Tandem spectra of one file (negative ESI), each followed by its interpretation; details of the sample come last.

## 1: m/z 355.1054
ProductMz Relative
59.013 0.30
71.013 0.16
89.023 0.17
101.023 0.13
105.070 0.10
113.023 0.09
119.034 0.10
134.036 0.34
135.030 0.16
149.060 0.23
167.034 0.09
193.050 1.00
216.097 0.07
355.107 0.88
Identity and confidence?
Neutral losses: C6H10O5 to 193.050. Ranked ion formulas (unconfirmed): C17H15N4O5- (74% of fragment height). It comes off at 5.2 min. Energy setting: 40.

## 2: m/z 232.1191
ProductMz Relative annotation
72.008 0.07 C2H2NO2-
103.054 0.02
147.044 0.32 C9H7O2- loss of CH11NO3
164.049 0.03
164.071 1.00 C9H10NO2- loss of CH8O3
232.118 0.05 C10H18NO5- (precursor)
What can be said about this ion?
Ion formula probably C10H18NO5-. The spectrum may be mixed. It comes off at 5.0 min. Energy setting: 40.

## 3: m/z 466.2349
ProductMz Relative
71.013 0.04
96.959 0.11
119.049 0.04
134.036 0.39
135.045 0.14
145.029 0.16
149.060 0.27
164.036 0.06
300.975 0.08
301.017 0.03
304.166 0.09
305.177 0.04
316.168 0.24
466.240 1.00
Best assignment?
No annotation. It comes off at 5.4 min. Energy setting: 40.

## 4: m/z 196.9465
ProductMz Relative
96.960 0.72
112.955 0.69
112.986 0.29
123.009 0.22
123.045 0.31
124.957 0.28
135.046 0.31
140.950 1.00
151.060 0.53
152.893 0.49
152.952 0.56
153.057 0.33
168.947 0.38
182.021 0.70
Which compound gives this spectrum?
No confident match or formula. The spectrum may be mixed. It comes off at 4.6 min. Energy setting: 40.

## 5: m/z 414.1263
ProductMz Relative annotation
59.013 0.09 C2H3O2-
71.013 0.06 C3H3O2-
73.028 0.06 C3H5O2-
101.024 0.15 C4H5O3-
133.015 0.13
150.041 1.00 C5H4N5O-
252.118 0.10
282.088 0.21
300.977 0.37
414.130 0.19
Which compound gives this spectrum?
Ion C15H20N5O9-, likely [M-H]- of C15H21N5O9; structure open. The spectrum may be mixed. It comes off at 4.8 min. Energy setting: 40.

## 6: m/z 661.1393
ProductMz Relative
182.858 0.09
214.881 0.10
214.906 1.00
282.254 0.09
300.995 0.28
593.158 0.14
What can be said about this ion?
The ion is C28H30NaO17-. This ion alone may not settle the call. Some main peaks are unassigned, so the spectrum may be mixed. It comes off at 5.3 min. Energy setting: 40.

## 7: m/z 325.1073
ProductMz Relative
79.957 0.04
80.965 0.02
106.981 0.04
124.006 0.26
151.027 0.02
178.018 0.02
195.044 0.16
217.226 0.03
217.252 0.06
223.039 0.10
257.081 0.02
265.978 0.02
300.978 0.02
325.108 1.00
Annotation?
Ranked ion formulas (unconfirmed): C13H18N4O4P- (57% of fragment height). It comes off at 4.7 min. Energy setting: 40.

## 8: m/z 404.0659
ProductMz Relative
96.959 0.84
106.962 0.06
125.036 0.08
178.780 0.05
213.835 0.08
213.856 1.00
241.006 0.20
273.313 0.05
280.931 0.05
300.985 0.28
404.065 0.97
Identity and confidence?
Likely inorganic or metal-containing ion. It comes off at 4.8 min. Energy setting: 40.

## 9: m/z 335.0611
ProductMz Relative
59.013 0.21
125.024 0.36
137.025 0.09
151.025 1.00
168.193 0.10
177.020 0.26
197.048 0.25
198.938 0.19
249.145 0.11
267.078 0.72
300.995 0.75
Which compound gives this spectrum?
The ion is C11H12N4NaO7-. This ion alone may not settle the call. The spectrum may be mixed. It comes off at 4.7 min. Energy setting: 40.

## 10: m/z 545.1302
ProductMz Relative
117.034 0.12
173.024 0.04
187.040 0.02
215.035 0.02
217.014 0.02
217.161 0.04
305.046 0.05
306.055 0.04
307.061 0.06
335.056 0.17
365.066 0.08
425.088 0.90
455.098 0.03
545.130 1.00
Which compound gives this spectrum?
The ion is C26H25O13-. It comes off at 5.3 min. Energy setting: 40.

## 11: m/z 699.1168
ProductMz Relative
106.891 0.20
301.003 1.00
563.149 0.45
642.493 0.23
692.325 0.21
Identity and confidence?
Ranked ion formulas (unconfirmed): C25H32O21P- (55% of fragment height). It comes off at 5.3 min. Energy setting: 40.

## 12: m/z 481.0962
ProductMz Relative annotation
59.013 0.19 C2H3O2-
70.946 0.10
71.013 0.19 C3H3O2-
72.992 0.10 C2HO3-
89.024 0.10 C3H5O3-
96.959 0.25
113.024 0.18
119.050 0.14
145.030 0.27
249.065 0.20
300.979 0.60
435.092 1.00
474.120 0.10
Which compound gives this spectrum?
The ion is C19H20F3O11-. This ion alone may not settle the call. It comes off at 5.3 min. Energy setting: 40.

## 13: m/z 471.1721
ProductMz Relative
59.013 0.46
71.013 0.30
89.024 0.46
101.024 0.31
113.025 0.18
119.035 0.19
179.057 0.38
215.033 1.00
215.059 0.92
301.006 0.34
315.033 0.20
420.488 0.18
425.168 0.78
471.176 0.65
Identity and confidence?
Not annotated. It comes off at 4.8 min. Energy setting: 40.

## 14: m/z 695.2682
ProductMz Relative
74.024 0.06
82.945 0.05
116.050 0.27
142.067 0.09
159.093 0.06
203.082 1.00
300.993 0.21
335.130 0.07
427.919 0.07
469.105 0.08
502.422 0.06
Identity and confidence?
No confident match or formula. It comes off at 5.2 min. Energy setting: 40.

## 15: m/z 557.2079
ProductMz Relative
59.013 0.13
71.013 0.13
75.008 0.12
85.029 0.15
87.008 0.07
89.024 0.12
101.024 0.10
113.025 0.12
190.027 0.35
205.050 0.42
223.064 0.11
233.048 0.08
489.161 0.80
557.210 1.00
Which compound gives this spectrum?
No confident match or formula. The spectrum may be mixed. It comes off at 5.3 min. Energy setting: 40.

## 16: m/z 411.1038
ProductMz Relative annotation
57.034 0.17 C3H5O-
59.013 0.37 C2H3O2-
96.959 0.16
99.045 0.22 C5H7O2-
101.024 0.32 C4H5O3-
125.025 0.18 C6H5O3-
161.046 0.16 C7H5N4O-
203.034 0.15
267.112 0.52
278.106 0.21
300.990 0.26
309.124 0.30
322.091 1.00
365.099 0.62
Best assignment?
Ion formula probably C16H16N6NaO6-. This ion alone may not settle the call. The spectrum may be mixed. It comes off at 5.0 min. Energy setting: 40.

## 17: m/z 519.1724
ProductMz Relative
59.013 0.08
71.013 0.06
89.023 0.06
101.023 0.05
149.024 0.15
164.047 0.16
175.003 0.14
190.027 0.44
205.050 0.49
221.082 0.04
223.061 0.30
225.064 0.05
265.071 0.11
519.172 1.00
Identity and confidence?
No confident match or formula. It comes off at 5.2 min. Energy setting: 40.

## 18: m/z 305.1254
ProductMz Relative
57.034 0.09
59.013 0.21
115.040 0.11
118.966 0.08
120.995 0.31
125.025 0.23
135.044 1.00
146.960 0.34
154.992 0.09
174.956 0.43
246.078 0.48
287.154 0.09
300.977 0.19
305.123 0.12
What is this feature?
No annotation. The spectrum may be mixed. It comes off at 5.0 min. Energy setting: 40.

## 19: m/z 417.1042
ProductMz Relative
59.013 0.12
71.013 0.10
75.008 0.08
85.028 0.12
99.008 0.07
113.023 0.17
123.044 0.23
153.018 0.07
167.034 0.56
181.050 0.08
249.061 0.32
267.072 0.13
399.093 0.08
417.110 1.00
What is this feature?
Ranked ion formulas (unconfirmed): C18H17N4O8- (94% of fragment height). It comes off at 5.3 min. Energy setting: 40.

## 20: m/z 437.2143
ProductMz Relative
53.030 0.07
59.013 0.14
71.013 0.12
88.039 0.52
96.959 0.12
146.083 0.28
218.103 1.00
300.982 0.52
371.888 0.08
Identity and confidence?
The ion is C18H33N2O10-. It comes off at 5.1 min. Energy setting: 40.

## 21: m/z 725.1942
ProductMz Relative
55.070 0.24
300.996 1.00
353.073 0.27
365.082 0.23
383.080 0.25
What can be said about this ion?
Ion formula probably C32H37O19-. Some main peaks are unassigned, so the spectrum may be mixed. It comes off at 5.1 min. Energy setting: 40.

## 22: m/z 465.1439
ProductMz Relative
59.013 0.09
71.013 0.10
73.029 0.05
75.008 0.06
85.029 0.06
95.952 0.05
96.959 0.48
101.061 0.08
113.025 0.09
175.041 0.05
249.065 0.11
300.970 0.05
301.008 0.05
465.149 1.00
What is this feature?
Unknown. The spectrum may be mixed. It comes off at 5.4 min. Energy setting: 40.

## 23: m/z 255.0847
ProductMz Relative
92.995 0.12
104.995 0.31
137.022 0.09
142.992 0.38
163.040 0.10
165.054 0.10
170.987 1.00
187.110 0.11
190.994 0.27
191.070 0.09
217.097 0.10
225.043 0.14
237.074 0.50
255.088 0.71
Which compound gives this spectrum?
Unassigned. The spectrum may be mixed. It comes off at 5.1 min. Energy setting: 40.

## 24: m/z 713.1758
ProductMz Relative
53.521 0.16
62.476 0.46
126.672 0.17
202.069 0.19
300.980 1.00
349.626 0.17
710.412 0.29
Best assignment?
Ion formula probably C25H38NaO22-. This ion alone may not settle the call. Some main peaks are unassigned, so the spectrum may be mixed. It comes off at 4.6 min. Energy setting: 40.

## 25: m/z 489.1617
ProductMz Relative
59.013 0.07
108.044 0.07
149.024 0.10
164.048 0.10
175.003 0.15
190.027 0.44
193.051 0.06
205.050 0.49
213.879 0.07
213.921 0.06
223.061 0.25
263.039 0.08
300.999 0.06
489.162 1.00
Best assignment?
Unassigned. It comes off at 5.2 min. Energy setting: 40.

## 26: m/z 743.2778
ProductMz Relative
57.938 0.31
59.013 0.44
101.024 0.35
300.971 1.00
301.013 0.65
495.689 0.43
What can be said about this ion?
Ion formula probably C34H47O18-. It comes off at 5.3 min. Energy setting: 40.

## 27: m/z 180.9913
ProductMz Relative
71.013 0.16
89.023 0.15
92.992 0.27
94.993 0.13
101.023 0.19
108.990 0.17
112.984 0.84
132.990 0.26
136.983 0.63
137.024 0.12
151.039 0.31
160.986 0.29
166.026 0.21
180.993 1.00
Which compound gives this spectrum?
Unknown. The spectrum may be mixed. It comes off at 5.1 min. Energy setting: 40.

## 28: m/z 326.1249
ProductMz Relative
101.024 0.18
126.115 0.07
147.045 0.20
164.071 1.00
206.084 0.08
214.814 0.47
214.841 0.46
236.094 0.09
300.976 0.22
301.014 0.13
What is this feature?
Ion formula probably C15H20NO7-. It comes off at 4.9 min. Energy setting: 40.

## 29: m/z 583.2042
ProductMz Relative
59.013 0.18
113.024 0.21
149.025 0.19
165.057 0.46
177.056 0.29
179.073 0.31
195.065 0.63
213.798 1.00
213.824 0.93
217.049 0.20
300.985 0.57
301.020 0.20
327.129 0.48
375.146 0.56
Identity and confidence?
The ion is C27H35O14-. This scan alone may not settle the call. It comes off at 5.2 min. Energy setting: 40.

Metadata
Species: Triticum aestivum
Acquired on: Thermo Q Exactive HF-X Orbitrap
Run details: material: grain; extract: 80% methanol; method: negative polarity, C18; strain: Zhoumai 22; chromatography: Reversed phase; Thermo Hypersil GOLD C18 (100 x 2.1mm, 1.9um); cultivar: ZM22
Data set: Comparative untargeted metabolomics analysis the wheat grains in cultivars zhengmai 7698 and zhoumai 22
